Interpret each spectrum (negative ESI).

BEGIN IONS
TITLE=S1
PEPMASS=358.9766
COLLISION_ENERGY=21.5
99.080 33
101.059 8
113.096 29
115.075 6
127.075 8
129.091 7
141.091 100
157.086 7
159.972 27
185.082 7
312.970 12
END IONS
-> Best ion formula, uncertain: C14H10Cl3N2O3-. Much of the strong signal is not assigned to this ion. The spectrum may be mixed. Eluted at 101 s.

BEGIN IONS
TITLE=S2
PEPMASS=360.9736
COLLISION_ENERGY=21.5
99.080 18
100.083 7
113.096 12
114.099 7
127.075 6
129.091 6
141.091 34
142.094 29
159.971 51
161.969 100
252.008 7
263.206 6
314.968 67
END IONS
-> Composition C14H10Cl3N2O3-; not identified further. What was isolated is the M+2 isotope of that ion. Eluted at 102 s.

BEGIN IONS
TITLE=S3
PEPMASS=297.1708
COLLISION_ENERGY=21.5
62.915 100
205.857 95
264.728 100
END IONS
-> Best ion formula, uncertain: C16H25O5-. Eluted at 102 s.

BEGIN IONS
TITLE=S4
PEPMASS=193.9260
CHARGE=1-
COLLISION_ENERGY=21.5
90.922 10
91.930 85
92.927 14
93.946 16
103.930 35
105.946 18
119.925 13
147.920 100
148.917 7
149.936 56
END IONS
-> Reads as inorganic or metal-containing ion. (p = 0.80). Eluted at 102 s.

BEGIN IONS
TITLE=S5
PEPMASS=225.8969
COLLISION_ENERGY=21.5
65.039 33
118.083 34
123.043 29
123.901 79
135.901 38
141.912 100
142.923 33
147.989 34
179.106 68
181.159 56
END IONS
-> Reads as inorganic or metal-containing ion. A better scan would help confirm this. (p = 0.78). Eluted at 103 s.

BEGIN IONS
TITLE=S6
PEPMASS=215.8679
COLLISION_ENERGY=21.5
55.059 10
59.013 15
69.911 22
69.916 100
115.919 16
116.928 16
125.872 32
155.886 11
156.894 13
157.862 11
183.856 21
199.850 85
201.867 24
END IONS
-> Reads as inorganic or metal-containing ion. (p = 0.65). Eluted at 103 s.

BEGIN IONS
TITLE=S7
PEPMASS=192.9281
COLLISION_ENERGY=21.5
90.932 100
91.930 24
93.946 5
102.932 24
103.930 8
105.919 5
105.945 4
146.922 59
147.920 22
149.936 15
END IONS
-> Reads as inorganic or metal-containing ion. (p = 0.80). Eluted at 104 s.

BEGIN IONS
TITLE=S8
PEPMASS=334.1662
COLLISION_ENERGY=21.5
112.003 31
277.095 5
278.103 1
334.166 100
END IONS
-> Best ion formula, uncertain: C18H24NO5-. Eluted at 104 s.

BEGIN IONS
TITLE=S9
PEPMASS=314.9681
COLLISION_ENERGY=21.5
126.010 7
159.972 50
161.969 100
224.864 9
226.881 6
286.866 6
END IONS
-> Reads as inorganic or metal-containing ion. (p = 0.80) The spectrum may be mixed. Eluted at 105 s.

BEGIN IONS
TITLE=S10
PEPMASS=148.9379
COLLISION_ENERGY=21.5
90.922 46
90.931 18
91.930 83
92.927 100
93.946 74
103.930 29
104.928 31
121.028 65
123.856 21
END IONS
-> Reads as inorganic or metal-containing ion. (p = 0.80) The spectrum may be mixed. Eluted at 105 s.

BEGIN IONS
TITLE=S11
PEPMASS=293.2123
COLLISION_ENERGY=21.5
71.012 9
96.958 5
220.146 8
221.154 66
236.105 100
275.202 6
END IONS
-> Composition C18H29O3-; not identified further. A better scan would help confirm this. The spectrum may be mixed. Eluted at 105 s.

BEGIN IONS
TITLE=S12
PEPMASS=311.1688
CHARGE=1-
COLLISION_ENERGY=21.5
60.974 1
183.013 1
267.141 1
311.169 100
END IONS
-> Best ion formula, uncertain: C17H27O3S-. A better scan would help confirm this. Eluted at 105 s.

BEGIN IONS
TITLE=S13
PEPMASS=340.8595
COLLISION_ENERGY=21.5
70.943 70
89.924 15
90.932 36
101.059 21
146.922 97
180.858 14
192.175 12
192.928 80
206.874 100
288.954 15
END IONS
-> Reads as inorganic or metal-containing ion. (p = 0.80). Eluted at 106 s.

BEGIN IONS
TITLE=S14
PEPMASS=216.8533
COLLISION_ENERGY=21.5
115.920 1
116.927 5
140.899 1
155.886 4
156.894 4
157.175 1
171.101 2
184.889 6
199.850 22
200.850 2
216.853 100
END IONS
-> Reads as inorganic or metal-containing ion. (p = 0.80). Eluted at 107 s.

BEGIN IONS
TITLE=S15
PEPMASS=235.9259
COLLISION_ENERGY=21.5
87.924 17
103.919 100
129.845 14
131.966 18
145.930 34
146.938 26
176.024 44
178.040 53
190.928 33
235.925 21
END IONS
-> Reads as inorganic or metal-containing ion. (p = 0.80). Eluted at 107 s.

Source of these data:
Organism or sample type: Solanum lycopersicum
MS platform: Thermo Q Exactive Plus Orbitrap
This injection: treatment: hypoxia (48 h waterlogging); strain: Moneymaker; method: C30 reversed phase, negative mode; extract: isopropanol/chloroform/methanol lipid extraction; material: roots; chromatography: Reversed phase; Thermo Accucore C30 (150 x 2.1mm,2.6um)
Dataset: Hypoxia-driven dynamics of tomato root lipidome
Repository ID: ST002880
